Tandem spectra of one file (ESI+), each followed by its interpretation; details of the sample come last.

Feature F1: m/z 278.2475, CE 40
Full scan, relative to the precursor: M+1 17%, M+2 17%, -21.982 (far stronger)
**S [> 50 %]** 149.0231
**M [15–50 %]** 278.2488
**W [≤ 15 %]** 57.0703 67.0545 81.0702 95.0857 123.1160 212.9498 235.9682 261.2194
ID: Tentative composition C18H32NO+. A better scan would help confirm this. Much of the strong signal is not assigned to this ion. tR 450 s.

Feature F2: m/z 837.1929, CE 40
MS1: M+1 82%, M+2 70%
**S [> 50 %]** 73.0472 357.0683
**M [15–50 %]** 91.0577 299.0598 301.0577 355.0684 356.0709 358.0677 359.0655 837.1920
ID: No formula scored well. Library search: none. tR 438 s.

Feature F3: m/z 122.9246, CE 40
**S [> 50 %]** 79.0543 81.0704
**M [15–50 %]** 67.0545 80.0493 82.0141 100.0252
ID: No formula scored well. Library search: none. tR 447 s.

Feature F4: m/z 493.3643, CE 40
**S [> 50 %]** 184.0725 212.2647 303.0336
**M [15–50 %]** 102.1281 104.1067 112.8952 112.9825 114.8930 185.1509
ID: Low-mass fragments fit 104.1067 C5H14NO+, 102.1281 C6H16N+. No formula scored well. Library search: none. The spectrum may be mixed. tR 426 s.

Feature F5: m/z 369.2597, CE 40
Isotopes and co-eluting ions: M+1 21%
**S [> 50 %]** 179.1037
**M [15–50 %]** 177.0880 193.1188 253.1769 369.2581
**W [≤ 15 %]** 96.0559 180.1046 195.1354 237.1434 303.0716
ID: Low-mass fragments fit 96.0559 C4H6N3+. Ranked ion formulas (unconfirmed): C17H33N6O3+ (60% of fragment height). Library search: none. tR 433 s.

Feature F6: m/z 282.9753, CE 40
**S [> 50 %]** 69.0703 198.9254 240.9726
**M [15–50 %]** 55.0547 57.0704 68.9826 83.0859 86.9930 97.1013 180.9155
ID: Low-mass fragments fit 69.0703 C5H9+, 57.0704 C4H9+, 55.0547 C4H7+. No formula scored well. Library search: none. The spectrum may be mixed. tR 454 s.

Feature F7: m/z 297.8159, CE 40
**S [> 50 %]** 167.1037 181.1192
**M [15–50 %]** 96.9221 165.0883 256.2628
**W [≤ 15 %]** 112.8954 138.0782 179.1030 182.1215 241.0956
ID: No formula scored well. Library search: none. The spectrum may be mixed. tR 447 s.

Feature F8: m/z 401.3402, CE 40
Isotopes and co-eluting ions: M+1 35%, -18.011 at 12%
**S [> 50 %]** 401.3405 [C27H45O2+ (precursor)]
**M [15–50 %]** 81.0702 [C6H9+] 95.0858 [C7H11+]
**W [≤ 15 %]** 69.0703 [C5H9+] 85.0287 [C4H5O2+] 93.0705 [C7H9+] 109.1012 [C8H13+] 159.1166 [C12H15+] 175.1112 [C12H15O+] 383.3296
ID: Tentatively 7-Oxocholesterol, CC(C)CCCC(C)C1CCC2C3C(=O)C=C4CC(O)CCC4(C)C3CCC12C or a related isomer (C27H44O2, [M+H]+). Likely class: Steroids and steroid derivatives. (p = 0.60). tR 406 s.

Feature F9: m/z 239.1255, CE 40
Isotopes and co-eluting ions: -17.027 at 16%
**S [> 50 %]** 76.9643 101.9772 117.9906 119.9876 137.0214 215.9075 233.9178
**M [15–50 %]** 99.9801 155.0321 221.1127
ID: No formula scored well. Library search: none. tR 455 s.

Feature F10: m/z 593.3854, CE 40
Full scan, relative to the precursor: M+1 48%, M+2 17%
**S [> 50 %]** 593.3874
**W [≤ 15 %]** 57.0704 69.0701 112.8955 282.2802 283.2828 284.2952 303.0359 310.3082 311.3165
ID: Low-mass fragments fit 69.0701 C5H9+, 57.0704 C4H9+. No formula scored well. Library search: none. tR 407 s.

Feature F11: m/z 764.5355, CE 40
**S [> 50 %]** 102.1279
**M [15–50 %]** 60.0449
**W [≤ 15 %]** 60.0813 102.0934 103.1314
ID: Low-mass fragments fit 102.1279 C6H16N+, 60.0813 C3H10N+, 60.0449 C2H6NO+. No formula scored well. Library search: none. The spectrum may be mixed. tR 444 s.

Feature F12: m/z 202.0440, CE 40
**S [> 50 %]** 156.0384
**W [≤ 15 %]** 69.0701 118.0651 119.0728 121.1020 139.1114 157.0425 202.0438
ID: Ion formula C9H11ClNO2+; adduct and structure open. The selected precursor is its M+2 isotope peak. tR 405 s.

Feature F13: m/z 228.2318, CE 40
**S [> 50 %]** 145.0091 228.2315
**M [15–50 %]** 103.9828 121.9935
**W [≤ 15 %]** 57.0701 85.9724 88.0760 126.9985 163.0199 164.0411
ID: Ion formula C14H30NO+; adduct and structure open. Much of the strong signal is not assigned to this ion. The spectrum may be mixed. tR 450 s.

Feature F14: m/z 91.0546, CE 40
**S [> 50 %]** 91.0545 [C7H7+ (precursor)]
**M [15–50 %]** 65.0391 [C5H5+]
**W [≤ 15 %]** 66.0429 73.0467
ID: Tentative composition C7H7+. (p = 0.85) The spectrum may be mixed. tR 448 s.

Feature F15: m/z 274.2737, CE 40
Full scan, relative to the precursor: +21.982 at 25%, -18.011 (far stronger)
**S [> 50 %]** 274.2733 [C16H36NO2+ (precursor)]
**M [15–50 %]** 81.0703 [C6H9+] 93.0701 [C7H9+] 95.0857 [C7H11+] 107.0856 [C8H11+] 121.1012 [C9H13+] 135.1168 [C10H15+] 201.0460 219.0564
**W [≤ 15 %]** 67.0546 [C5H7+]
ID: Ion formula C16H36NO2+; adduct and structure open. (p = 0.91). tR 400 s.

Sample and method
Species: Homo sapiens
MS platform: Thermo Q Exactive HF-X Orbitrap
Material: gastric cancer cells
Genotype: ESRP1 knockdown (shRNA)
Method: positive ion mode
Strain: SNU-668 Erastin-resistant
Sample: chromatography: Reversed phase; ACQUITY UPLC HSS T3 (100 x 2.1 mm, 1.8 µm); treatment: Knockout
Project: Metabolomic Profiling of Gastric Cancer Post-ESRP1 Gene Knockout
